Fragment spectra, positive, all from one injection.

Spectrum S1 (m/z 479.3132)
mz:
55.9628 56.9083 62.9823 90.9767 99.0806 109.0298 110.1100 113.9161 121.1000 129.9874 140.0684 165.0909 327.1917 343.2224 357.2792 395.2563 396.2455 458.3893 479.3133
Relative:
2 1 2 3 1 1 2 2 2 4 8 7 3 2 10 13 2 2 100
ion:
- - - - [C6H11O+] - - - - - - [C10H13O2+] [C19H28NaO3+] - [C24H37O2+] - - - [C29H44NaO4+ precursor]
Assignment: Likely formula C29H44O4 ([M+Na]+, ion C29H44NaO4+). This scan alone may not settle the call. Retention time: 432 s.

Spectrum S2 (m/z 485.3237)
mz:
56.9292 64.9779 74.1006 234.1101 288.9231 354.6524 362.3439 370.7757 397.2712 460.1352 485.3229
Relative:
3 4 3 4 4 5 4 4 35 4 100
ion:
- - - - - - - - [C24H38NaO3+] - [C28H46NaO5+ precursor]
Assignment: [M+Na]+ of C28H46O5; a weak lead is CC(CCC(=O)OCC=CCO)C1CCC2C3CCC4CC(O)CCC4(C)C3CC(O)C12C or something close to it. This ion alone may not settle the call. Retention time: 430 s.

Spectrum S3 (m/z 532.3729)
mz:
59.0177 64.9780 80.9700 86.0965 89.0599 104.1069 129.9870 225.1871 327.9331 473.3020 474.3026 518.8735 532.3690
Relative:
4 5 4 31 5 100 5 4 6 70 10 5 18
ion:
- - - [C5H12N+] - [C5H14NO+] - - - [C23H47NaO6P+] - - [C26H56NNaO6P+ precursor]
Assignment: Probably LPC O-18:0, C26H56NO6P, as [M+Na]+. Retention time: 428 s.

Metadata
Organism: Homo sapiens
MS platform: Q Exactive
Preparation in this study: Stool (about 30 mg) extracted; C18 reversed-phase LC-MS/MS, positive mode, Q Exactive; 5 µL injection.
This injection: material: feces; method: C18 reversed-phase, positive mode, Q Exactive; clinical group: inflammatory bowel disease
Project: SEED - Hyperbaric
